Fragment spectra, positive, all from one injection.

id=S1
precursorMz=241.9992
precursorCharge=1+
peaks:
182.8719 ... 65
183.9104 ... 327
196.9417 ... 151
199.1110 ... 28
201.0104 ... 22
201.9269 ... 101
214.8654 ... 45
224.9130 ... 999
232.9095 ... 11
Reads as inorganic or metal-containing ion. (p = 0.65). RT 573 s. CE 35.

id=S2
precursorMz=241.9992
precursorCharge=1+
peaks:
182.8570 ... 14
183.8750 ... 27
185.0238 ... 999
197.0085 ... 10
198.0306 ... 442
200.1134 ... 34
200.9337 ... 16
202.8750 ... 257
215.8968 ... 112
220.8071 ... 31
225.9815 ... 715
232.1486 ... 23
Reads as inorganic or metal-containing ion. This scan alone may not settle the call. (p = 0.78). RT 573 s. CE 35.

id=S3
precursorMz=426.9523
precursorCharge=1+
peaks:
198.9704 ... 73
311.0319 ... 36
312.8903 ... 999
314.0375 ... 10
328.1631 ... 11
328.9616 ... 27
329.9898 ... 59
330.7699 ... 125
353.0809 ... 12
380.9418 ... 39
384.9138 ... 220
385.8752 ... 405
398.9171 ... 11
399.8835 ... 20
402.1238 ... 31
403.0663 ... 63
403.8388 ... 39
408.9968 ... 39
Reads as inorganic or metal-containing ion. (p = 0.65). RT 573 s. CE 35.

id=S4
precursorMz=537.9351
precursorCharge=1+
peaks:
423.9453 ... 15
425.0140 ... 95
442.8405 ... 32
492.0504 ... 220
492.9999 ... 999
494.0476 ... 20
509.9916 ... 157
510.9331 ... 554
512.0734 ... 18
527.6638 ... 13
Reads as inorganic or metal-containing ion. This scan alone may not settle the call. (p = 0.78). RT 574 s. CE 35.

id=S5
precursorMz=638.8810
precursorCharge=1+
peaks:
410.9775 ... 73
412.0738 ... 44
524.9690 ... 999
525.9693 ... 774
Reads as inorganic or metal-containing ion. This scan alone may not settle the call. (p = 0.78). RT 575 s. CE 35.

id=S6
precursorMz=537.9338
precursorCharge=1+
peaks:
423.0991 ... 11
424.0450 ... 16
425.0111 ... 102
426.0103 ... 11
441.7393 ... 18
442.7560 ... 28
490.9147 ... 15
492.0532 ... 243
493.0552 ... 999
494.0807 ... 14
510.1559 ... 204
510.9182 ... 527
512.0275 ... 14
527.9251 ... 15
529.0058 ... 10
Reads as inorganic or metal-containing ion. This scan alone may not settle the call. (p = 0.78). RT 576 s. CE 35.

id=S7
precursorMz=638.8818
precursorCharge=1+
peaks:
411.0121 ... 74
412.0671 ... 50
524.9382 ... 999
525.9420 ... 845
Reads as inorganic or metal-containing ion. (p = 0.65). RT 576 s. CE 35.

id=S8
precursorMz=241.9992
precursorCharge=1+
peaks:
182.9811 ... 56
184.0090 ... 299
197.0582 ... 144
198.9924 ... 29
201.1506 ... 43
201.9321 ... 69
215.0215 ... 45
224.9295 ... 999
Reads as inorganic or metal-containing ion. This scan alone may not settle the call. (p = 0.78). RT 578 s. CE 35.

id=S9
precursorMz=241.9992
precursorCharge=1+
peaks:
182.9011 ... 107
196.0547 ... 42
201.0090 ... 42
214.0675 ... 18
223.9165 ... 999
Reads as inorganic or metal-containing ion. This scan alone may not settle the call. (p = 0.78). RT 580 s. CE 35.

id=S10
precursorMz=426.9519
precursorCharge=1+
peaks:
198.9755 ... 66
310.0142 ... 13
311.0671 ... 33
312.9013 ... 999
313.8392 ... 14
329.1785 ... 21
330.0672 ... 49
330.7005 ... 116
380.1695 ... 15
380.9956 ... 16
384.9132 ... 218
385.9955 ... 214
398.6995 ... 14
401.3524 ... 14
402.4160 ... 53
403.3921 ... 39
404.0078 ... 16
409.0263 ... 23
Reads as inorganic or metal-containing ion. (p = 0.80). RT 580 s. CE 35.

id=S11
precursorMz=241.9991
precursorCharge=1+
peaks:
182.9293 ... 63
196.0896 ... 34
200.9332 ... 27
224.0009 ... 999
Reads as inorganic or metal-containing ion. This scan alone may not settle the call. (p = 0.78). RT 583 s. CE 35.

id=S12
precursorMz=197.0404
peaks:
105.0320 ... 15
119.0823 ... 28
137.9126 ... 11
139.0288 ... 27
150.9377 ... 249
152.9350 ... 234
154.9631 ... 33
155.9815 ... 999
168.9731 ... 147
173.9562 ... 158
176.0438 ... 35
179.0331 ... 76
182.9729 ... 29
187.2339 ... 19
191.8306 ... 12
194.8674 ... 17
Reads as inorganic or metal-containing ion. (p = 0.65). RT 583 s. CE 35.

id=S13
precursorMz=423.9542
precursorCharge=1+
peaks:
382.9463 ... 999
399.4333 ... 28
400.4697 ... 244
Reads as inorganic or metal-containing ion. This scan alone may not settle the call. (p = 0.78). RT 584 s. CE 35.

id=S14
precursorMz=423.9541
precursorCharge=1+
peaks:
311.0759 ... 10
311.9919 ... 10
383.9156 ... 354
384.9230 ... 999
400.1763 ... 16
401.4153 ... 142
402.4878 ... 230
Reads as inorganic or metal-containing ion. This scan alone may not settle the call. (p = 0.78). RT 586 s. CE 35.

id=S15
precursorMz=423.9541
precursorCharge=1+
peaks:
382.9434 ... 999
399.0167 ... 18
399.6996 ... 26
Reads as inorganic or metal-containing ion. This scan alone may not settle the call. (p = 0.78). RT 587 s. CE 35.

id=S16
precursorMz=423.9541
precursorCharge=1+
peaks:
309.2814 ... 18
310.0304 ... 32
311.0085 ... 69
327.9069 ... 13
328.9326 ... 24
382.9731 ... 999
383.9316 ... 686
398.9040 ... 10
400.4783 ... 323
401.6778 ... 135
Reads as inorganic or metal-containing ion. (p = 0.65). RT 588 s. CE 35.

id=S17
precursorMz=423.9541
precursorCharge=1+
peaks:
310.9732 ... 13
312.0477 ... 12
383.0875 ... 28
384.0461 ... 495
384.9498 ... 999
Reads as inorganic or metal-containing ion. This scan alone may not settle the call. (p = 0.78). RT 588 s. CE 35.

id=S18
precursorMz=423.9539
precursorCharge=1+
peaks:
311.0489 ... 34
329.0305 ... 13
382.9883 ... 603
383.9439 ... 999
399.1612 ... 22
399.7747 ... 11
Reads as inorganic or metal-containing ion. This scan alone may not settle the call. (p = 0.78). RT 589 s. CE 35.

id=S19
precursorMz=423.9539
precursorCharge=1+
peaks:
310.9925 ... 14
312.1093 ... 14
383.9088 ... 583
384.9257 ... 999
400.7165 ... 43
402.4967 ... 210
Reads as inorganic or metal-containing ion. (p = 0.65). RT 589 s. CE 35.

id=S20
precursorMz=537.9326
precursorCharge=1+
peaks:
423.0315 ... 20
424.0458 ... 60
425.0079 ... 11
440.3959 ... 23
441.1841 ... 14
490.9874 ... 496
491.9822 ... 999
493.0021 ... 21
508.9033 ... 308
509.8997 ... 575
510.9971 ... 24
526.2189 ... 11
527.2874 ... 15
Reads as inorganic or metal-containing ion. (p = 0.80). RT 589 s. CE 35.

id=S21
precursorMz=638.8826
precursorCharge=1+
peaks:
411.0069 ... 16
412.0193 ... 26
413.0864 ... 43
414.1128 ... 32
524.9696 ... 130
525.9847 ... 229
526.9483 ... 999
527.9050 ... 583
Reads as inorganic or metal-containing ion. (p = 0.65). RT 590 s. CE 35.

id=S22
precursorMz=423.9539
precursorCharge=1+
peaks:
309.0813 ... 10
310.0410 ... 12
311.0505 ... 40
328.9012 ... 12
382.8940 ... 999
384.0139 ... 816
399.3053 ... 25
Reads as inorganic or metal-containing ion. This scan alone may not settle the call. (p = 0.78). RT 590 s. CE 35.

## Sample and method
Listed for the study as a whole: Petroselinum crispum, blank sample
Instrument: LTQ-FT (Thermo Fisher Scientific)
This injection: treatment: cultivation shelf grown; organism: Petroselinum crispum; cultivar: Paramount
Study: LC-MS analysis of parsley
